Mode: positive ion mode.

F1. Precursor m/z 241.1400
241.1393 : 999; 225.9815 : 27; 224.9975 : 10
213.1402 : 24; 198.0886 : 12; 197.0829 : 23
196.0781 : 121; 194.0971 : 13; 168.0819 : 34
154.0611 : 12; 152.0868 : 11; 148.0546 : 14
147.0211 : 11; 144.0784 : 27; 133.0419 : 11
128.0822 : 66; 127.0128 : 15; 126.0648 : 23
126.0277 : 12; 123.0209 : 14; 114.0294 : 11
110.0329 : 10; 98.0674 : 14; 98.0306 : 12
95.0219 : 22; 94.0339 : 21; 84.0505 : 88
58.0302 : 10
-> Fragments with one fitting formula: 154.0611 C6H8N3O2+, 128.0822 C5H10N3O+. Elutes at 0.4 min.

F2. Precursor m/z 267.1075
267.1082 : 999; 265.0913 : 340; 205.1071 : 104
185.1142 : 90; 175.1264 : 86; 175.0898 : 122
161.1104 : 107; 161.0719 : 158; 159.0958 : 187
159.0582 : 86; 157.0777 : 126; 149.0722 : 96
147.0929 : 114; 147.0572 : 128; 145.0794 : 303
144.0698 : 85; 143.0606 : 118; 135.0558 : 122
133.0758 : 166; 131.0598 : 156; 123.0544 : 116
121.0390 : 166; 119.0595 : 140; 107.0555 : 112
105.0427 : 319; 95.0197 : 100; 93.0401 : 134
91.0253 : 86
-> Unknown. Elutes at 2.6 min.

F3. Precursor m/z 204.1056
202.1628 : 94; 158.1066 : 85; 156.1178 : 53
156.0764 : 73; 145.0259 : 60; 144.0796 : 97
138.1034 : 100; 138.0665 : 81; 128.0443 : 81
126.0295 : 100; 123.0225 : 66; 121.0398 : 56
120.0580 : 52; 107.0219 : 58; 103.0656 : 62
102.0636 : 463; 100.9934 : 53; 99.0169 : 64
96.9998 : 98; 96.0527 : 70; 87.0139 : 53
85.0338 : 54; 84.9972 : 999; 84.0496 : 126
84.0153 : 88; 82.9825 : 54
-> Not annotated. Elutes at 0.3 min.

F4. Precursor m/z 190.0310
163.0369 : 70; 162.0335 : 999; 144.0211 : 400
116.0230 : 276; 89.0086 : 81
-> Probably not a sample metabolite as such: calcium adduct ion, CaC6H13NOCl+. (p = 0.62). Elutes at 1.4 min.

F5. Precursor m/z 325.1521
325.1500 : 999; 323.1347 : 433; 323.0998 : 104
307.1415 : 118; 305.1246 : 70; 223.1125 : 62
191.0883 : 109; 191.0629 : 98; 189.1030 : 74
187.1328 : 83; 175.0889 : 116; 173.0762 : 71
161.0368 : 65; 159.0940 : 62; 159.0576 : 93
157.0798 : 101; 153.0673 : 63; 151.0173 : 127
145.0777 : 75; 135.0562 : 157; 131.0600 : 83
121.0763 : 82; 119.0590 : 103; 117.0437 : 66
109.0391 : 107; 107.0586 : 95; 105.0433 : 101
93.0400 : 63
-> Precursor loses H2O to 307.1415. Fragments with one fitting formula: 131.0600 C8H7N2+, 121.0763 C7H9N2+. Elutes at 2.6 min.

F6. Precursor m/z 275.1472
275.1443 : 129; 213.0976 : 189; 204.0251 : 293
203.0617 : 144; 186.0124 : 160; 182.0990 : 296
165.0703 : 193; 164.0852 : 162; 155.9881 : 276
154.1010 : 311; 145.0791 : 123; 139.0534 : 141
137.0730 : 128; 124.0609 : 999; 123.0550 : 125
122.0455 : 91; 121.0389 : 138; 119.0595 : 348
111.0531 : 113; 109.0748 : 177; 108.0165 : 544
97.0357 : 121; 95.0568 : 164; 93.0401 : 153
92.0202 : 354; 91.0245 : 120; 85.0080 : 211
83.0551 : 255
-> Fragments with one fitting formula: 123.0550 C6H7N2O+. Elutes at 2.6 min.

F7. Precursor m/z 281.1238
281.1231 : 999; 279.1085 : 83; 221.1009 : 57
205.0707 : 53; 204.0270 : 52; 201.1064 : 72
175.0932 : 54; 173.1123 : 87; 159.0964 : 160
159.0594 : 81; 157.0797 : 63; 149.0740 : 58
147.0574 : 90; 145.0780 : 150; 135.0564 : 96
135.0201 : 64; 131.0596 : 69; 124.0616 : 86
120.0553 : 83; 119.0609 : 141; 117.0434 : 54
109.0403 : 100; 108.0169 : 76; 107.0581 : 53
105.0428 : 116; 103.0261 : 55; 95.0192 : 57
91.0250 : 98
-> Fragments with one fitting formula: 120.0553 C6H6N3+. Elutes at 2.7 min.

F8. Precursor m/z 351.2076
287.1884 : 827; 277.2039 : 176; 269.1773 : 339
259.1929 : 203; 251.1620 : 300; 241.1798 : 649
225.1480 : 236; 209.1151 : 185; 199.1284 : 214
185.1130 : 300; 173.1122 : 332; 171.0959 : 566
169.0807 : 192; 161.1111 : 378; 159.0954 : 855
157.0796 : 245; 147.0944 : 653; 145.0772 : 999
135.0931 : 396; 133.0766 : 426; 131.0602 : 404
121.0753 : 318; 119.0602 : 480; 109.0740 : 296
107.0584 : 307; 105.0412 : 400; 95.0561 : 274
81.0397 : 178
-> Fragments with one fitting formula: 131.0602 C8H7N2+, 119.0602 C7H7N2+. Elutes at 2.8 min.

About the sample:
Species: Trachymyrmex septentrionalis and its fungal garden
Mass spectrometer: impact HD
Latitude and longitude as deposited: 39.78 N, 74.63 W
Extract: dichloromethane:methanol 2:1
Material: fungus garden
Dataset: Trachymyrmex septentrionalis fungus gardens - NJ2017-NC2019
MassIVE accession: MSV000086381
